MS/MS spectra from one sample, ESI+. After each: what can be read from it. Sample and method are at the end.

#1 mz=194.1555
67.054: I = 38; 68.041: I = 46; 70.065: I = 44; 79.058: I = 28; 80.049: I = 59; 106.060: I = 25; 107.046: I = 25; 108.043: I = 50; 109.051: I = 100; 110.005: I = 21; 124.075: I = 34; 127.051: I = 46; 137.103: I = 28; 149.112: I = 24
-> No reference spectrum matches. No formula scored well. Small ions: 80.049 C5H6N+. Elutes at 52 s.

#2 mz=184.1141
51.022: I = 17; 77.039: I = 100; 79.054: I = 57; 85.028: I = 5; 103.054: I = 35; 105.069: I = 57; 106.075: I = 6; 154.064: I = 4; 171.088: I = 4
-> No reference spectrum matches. Formula candidates: C10H18NS+ (55% of fragment height). If right, neutral C10H17NS, [M+H]+. Under C10H18NS+: peaks explained: 105.069 C8H9+, 79.054 C6H7+, 77.039 C6H5+, 51.022 C4H3+. Elutes at 54 s.

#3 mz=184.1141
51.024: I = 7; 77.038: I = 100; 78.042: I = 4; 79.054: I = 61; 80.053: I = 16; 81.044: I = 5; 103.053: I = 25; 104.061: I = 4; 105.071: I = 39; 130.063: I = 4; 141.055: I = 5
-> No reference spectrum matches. Formula candidates: C10H18NS+ (43% of fragment height). Small ions: 105.071 C8H9+, 79.054 C6H7+. Elutes at 54 s.

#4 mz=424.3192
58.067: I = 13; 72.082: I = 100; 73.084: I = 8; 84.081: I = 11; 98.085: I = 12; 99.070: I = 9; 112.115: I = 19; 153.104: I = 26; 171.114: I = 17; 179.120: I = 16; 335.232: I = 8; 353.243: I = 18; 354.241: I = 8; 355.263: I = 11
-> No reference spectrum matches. No formula scored well. Small ions: 84.081 C5H10N+. Elutes at 57 s.

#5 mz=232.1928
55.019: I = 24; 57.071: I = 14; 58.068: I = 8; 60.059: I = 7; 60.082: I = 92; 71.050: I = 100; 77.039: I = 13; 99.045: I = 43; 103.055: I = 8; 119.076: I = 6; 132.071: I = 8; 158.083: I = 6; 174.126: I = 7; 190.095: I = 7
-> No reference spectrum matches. No formula scored well. Small ions: 71.050 C4H7O+, 57.071 C4H9+. Elutes at 65 s.

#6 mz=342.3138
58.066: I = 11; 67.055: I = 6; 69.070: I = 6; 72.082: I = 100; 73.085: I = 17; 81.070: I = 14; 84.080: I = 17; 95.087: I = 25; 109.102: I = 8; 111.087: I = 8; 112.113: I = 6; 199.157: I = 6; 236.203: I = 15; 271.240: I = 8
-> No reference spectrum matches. Formula candidates: C24H40N+ (55% of fragment height). Under C24H40N+: fragment formulas: 271.240 C20H31+, 112.113 C7H14N+, 109.102 C8H13+, 84.080 C5H10N+, 81.070 C6H9+, 72.082 C4H10N+, 69.070 C5H9+, 67.055 C5H7+, 58.066 C3H8N+. Elutes at 65 s.

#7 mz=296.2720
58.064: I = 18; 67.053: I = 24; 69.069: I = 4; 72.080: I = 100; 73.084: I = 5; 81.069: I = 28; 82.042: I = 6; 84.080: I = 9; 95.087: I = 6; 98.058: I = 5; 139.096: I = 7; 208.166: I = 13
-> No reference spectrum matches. No formula scored well. Small ions: 84.080 C5H10N+, 72.080 C4H10N+, 58.064 C3H8N+. Elutes at 68 s.

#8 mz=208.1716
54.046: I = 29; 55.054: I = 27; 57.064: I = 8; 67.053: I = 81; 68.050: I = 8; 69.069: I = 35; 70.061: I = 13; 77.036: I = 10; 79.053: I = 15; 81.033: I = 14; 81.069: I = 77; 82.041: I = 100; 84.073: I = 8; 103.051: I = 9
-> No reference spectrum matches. No formula scored well. Small ions: 68.050 C4H6N+. Elutes at 68 s.

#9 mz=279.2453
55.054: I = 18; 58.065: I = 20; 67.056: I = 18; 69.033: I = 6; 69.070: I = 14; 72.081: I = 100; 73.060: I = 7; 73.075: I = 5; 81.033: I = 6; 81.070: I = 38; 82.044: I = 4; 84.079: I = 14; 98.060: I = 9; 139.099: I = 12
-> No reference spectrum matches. No formula scored well. Small ions: 81.070 C6H9+, 73.075 C3H9N2+, 72.081 C4H10N+, 69.070 C5H9+, 67.056 C5H7+, 58.065 C3H8N+, 55.054 C4H7+. Elutes at 69 s.

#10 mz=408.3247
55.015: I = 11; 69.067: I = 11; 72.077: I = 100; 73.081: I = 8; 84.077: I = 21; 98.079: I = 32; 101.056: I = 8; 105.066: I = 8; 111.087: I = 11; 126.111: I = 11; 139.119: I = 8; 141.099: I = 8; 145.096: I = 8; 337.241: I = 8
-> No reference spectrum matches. No formula scored well. Small ions: 145.096 C6H13N2O2+. Elutes at 72 s.

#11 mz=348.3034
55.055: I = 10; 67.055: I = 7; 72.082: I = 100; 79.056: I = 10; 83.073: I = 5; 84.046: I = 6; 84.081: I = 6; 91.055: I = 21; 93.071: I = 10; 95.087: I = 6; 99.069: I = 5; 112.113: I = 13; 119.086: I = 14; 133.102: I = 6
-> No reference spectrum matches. No formula scored well. Small ions: 133.102 C10H13+, 119.086 C9H11+, 112.113 C7H14N+, 95.087 C7H11+, 93.071 C7H9+, 91.055 C7H7+, 84.081 C5H10N+, 72.082 C4H10N+, 67.055 C5H7+, 55.055 C4H7+. Often a marker: 91.055 (benzyl or tropylium); isomers are possible. Elutes at 72 s.

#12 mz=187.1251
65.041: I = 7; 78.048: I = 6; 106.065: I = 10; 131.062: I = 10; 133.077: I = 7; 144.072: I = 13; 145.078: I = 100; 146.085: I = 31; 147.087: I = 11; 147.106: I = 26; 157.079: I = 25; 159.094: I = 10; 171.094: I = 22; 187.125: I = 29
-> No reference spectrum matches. No formula scored well. Precursor loses C3H6 to 145.078, C4H8 to 131.062. Elutes at 74 s.

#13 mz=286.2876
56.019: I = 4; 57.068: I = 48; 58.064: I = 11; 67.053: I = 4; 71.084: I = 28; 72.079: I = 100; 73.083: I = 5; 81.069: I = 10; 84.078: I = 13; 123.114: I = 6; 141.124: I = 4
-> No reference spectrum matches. No formula scored well. Small ions: 71.084 C5H11+, 58.064 C3H8N+. Elutes at 75 s.

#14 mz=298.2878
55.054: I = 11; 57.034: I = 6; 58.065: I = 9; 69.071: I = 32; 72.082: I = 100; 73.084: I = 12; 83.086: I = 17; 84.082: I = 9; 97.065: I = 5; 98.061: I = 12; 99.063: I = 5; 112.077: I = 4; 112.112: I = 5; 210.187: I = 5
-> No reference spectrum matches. No formula scored well. Small ions: 98.061 C5H8NO+, 83.086 C6H11+, 72.082 C4H10N+, 69.071 C5H9+, 58.065 C3H8N+, 57.034 C3H5O+, 55.054 C4H7+. Elutes at 78 s.

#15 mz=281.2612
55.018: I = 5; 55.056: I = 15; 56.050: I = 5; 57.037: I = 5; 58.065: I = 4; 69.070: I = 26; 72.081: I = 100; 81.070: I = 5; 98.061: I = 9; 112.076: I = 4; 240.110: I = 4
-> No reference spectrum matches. No formula scored well. Small ions: 81.070 C6H9+, 72.081 C4H10N+, 69.070 C5H9+. Elutes at 78 s.

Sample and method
Species named by the depositors: Marine sponges, algae and tunicates
Study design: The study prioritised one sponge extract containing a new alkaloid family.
This injection: material: marine sponge n-BuOH extract; method: UPLC-QTOF MS/MS, Agilent 6545; extract: n-BuOH partition of EtOH extract
Study: Marine Specimens Lab
